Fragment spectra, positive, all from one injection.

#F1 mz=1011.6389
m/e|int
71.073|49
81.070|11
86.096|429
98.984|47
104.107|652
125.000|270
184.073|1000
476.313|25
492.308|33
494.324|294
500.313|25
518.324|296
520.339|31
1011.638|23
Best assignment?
A weak lead: LPC 17:2, C25H48NO7P, [2M+H]+. This ion alone may not settle the call. Estimated probability 0.87. Retention 2.9 min.

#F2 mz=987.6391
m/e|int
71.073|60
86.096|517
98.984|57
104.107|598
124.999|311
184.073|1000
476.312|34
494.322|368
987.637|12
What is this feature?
Best ion formula, uncertain: C48H97N2O14P2+. Class: Glycerophospholipids. Estimated probability 0.88. Retention 2.8 min.

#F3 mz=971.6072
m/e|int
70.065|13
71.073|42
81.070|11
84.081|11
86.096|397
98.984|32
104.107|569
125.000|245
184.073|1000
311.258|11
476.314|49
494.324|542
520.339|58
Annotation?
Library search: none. No confident formula. Small ions: 104.107 C5H14NO+, 86.096 C5H12N+. Often a marker: 104.107 (choline); isomers are possible. Retention 2.9 min.

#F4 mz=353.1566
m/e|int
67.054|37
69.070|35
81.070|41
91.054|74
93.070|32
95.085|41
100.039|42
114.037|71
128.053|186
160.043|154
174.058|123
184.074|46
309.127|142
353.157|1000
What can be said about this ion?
Best ion formula, uncertain: C16H26NaO7+. This ion alone may not settle the call. Retention 2.8 min.

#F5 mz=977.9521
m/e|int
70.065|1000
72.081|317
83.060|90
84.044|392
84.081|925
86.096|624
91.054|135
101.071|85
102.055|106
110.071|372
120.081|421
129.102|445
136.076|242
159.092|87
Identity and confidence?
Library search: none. No confident formula. Small ions: 129.102 C6H13N2O+, 120.081 C8H10N+, 86.096 C5H12N+, 84.081 C5H10N+, 70.065 C4H8N+. Often a marker: 120.081 (phenylalanine immonium), 86.096 (leucine or isoleucine immonium), 84.081 (lysine or pipecolate immonium); isomers are possible. Retention 2.6 min.

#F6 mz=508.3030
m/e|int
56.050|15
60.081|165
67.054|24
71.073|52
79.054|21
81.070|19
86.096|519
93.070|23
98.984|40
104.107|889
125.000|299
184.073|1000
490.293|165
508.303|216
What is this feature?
Likely formula C24H46NO8P ([M+H]+, ion C24H47NO8P+). Class: Glycerophospholipids. Estimated probability 0.84. Retention 2.6 min.

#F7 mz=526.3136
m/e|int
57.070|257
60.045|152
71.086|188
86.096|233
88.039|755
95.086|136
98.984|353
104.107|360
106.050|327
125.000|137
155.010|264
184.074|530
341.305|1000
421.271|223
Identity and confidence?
A weak lead: LPS 18:0, C24H48NO9P, [M+H]+. Estimated probability 0.91. Retention 2.7 min.

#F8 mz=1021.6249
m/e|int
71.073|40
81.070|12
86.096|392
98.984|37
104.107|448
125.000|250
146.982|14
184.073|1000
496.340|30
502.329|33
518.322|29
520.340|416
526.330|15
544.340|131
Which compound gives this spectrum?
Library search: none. No confident formula. Small ions: 104.107 C5H14NO+, 86.096 C5H12N+. Often a marker: 104.107 (choline); isomers are possible. Retention 2.9 min.

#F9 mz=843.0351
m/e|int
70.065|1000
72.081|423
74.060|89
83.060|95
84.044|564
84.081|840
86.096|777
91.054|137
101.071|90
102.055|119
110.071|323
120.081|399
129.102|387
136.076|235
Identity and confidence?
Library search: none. No confident formula. Small ions: 86.096 C5H12N+, 84.081 C5H10N+, 84.044 C4H6NO+, 72.081 C4H10N+, 70.065 C4H8N+. Often a marker: 84.081 (lysine or pipecolate immonium), 84.044 (glutamate or glutamine fragment), 70.065 (proline immonium); isomers are possible. Retention 2.5 min.

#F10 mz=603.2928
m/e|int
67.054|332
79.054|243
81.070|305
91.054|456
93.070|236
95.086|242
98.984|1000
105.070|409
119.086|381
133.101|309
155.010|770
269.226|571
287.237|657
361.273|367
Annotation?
Best ion formula, uncertain: C29H48O11P+. Estimated probability 0.69. Retention 2.9 min.

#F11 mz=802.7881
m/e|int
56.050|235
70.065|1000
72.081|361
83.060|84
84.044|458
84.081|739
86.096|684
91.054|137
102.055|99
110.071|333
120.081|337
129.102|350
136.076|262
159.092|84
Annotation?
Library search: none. No confident formula. Small ions: 86.096 C5H12N+, 84.081 C5H10N+, 84.044 C4H6NO+, 72.081 C4H10N+, 70.065 C4H8N+. Often a marker: 86.096 (leucine or isoleucine immonium), 84.081 (lysine or pipecolate immonium), 84.044 (glutamate or glutamine fragment); isomers are possible. Retention 2.5 min.

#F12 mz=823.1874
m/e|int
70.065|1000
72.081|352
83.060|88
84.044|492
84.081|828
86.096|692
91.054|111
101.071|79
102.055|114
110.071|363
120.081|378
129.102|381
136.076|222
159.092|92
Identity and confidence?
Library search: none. No confident formula. Small ions: 129.102 C6H13N2O+, 86.096 C5H12N+, 84.081 C5H10N+, 84.044 C4H6NO+, 70.065 C4H8N+. Often a marker: 86.096 (leucine or isoleucine immonium), 84.081 (lysine or pipecolate immonium), 84.044 (glutamate or glutamine fragment); isomers are possible. Retention 2.5 min.

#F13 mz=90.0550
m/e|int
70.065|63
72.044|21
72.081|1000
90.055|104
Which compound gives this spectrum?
Composition C3H8NO2+; not identified further. Much of the strong signal is not assigned to this ion. Retention 2.9 min.

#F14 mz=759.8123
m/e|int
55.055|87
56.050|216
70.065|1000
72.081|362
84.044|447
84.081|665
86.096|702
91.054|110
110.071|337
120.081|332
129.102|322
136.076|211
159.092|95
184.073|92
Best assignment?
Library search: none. No confident formula. Small ions: 86.096 C5H12N+, 84.081 C5H10N+, 84.044 C4H6NO+, 72.081 C4H10N+, 70.065 C4H8N+. Often a marker: 84.081 (lysine or pipecolate immonium), 84.044 (glutamate or glutamine fragment), 70.065 (proline immonium); isomers are possible. Retention 2.5 min.

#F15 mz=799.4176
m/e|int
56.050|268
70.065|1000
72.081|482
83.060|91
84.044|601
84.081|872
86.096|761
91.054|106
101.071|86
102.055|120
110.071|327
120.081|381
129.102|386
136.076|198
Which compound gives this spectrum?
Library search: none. No confident formula. Small ions: 86.096 C5H12N+, 84.081 C5H10N+, 84.044 C4H6NO+, 72.081 C4H10N+, 70.065 C4H8N+. Often a marker: 86.096 (leucine or isoleucine immonium), 84.081 (lysine or pipecolate immonium), 84.044 (glutamate or glutamine fragment); isomers are possible. Retention 2.5 min.

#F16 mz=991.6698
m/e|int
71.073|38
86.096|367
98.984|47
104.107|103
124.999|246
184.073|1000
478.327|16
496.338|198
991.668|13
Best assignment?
Best ion formula, uncertain: C48H101N2O14P2+. Estimated probability 0.73. Retention 2.9 min.

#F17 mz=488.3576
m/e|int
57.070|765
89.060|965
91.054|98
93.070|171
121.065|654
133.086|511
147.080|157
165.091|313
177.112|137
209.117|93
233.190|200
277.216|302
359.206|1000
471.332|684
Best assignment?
Likely CC(C)(C)CC(C)(C)c1ccc(OCCOCCOCCOCCOCCOCCO)cc1 (C26H46O7, [M+NH4]+). Estimated probability 0.78. Retention 3.0 min.
Ranked candidates for C26H46O7 [M+NH4]+: CC(C)(C)CC(C)(C)c1ccc(OCCOCCOCCOCCOCCOCCO)cc1 0.78; not listed 0.22

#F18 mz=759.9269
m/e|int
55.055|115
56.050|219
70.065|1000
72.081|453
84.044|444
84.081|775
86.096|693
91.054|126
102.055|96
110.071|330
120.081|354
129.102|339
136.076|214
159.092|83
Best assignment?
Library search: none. No confident formula. Small ions: 86.096 C5H12N+, 84.081 C5H10N+, 84.044 C4H6NO+, 72.081 C4H10N+, 70.065 C4H8N+. Often a marker: 86.096 (leucine or isoleucine immonium), 84.081 (lysine or pipecolate immonium), 84.044 (glutamate or glutamine fragment); isomers are possible. Retention 2.5 min.

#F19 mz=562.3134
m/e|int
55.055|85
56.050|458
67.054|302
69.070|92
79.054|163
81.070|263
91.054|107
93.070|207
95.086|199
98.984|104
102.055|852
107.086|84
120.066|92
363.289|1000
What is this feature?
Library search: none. Tentative formulas, best first: C27H49NO9P+ (score 0.78, explains 100%). If right, neutral C27H48NO9P, [M+H]+. Small ions: 102.055 C4H8NO2+, 93.070 C7H9+, 81.070 C6H9+, 67.054 C5H7+, 56.050 C3H6N+. Retention 3.0 min.

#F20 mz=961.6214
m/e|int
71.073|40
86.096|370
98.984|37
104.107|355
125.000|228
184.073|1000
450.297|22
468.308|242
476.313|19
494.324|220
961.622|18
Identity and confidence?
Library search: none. No confident formula. Small ions: 104.107 C5H14NO+, 86.096 C5H12N+. Often a marker: 104.107 (choline); isomers are possible. Retention 2.8 min.

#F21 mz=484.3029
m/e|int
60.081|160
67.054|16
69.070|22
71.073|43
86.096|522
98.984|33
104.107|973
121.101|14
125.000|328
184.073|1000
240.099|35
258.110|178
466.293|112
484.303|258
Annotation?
A weak lead: LPC 14:0;O, C22H46NO8P, [M+H]+. Estimated probability 0.92. Retention 2.6 min.

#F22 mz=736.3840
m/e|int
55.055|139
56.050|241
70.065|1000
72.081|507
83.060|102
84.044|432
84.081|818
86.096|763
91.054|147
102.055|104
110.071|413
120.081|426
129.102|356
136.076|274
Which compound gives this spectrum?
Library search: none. No confident formula. Small ions: 86.096 C5H12N+, 84.081 C5H10N+, 84.044 C4H6NO+, 72.081 C4H10N+, 70.065 C4H8N+. Often a marker: 86.096 (leucine or isoleucine immonium), 84.081 (lysine or pipecolate immonium), 84.044 (glutamate or glutamine fragment); isomers are possible. Retention 2.5 min.

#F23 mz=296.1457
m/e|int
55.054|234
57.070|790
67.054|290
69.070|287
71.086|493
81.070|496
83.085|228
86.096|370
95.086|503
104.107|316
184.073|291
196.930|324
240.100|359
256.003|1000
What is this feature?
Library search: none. No confident formula. Small ions: 95.086 C7H11+, 86.096 C5H12N+, 81.070 C6H9+, 71.086 C5H11+, 57.070 C4H9+. Retention 2.9 min.

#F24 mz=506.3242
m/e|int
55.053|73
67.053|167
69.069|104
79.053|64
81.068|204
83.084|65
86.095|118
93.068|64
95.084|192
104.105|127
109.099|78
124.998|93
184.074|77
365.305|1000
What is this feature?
Composition C25H49NO7P+; not identified further. Class: Glycerophospholipids. A better scan would help confirm this. Estimated probability 0.98. Retention 3.0 min.

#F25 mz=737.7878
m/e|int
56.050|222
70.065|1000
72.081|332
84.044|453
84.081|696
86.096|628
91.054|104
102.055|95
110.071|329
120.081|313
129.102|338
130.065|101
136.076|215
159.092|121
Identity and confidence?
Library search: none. No confident formula. Small ions: 129.102 C6H13N2O+, 86.096 C5H12N+, 84.081 C5H10N+, 84.044 C4H6NO+, 70.065 C4H8N+. Often a marker: 86.096 (leucine or isoleucine immonium), 84.081 (lysine or pipecolate immonium), 84.044 (glutamate or glutamine fragment); isomers are possible. Retention 2.5 min.

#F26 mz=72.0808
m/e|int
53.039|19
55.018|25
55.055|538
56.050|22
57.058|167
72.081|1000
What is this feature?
Composition C4H10N+; not identified further. Estimated probability 1.00. Retention 2.5 min.

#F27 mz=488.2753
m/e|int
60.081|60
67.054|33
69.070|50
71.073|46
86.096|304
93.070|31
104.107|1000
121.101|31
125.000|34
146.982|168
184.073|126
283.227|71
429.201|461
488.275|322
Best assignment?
Likely formula C22H44NO7P ([M+Na]+, ion C22H44NNaO7P+). Estimated probability 0.97. Retention 2.7 min.

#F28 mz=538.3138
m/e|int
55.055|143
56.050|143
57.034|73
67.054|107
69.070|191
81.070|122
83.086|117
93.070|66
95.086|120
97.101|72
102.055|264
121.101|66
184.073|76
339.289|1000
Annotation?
Likely formula C25H48NO9P ([M+H]+, ion C25H49NO9P+). Class: Glycerophospholipids. Estimated probability 0.99. Retention 3.0 min.
Ranked candidates for C25H48NO9P [M+H]+: CCCCCCCCC=CCCCCCCCC(=O)OCC(O)COP(=O)(O)OC(C)C(N)C(=O)O 0.20; not listed 0.80

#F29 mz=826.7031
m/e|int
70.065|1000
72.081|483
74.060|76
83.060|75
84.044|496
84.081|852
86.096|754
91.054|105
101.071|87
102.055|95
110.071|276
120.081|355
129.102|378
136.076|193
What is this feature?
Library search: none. No confident formula. Small ions: 86.096 C5H12N+, 84.081 C5H10N+, 84.044 C4H6NO+, 72.081 C4H10N+, 70.065 C4H8N+. Often a marker: 86.096 (leucine or isoleucine immonium), 84.081 (lysine or pipecolate immonium), 84.044 (glutamate or glutamine fragment); isomers are possible. Retention 2.5 min.

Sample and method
Organism: Mus musculus
Mass spectrometer: Q Exactive
Preparation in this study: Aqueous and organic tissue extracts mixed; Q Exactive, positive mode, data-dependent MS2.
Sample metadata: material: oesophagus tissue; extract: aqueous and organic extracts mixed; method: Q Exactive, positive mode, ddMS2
Study: Mice GIMap Oesophagus Positive
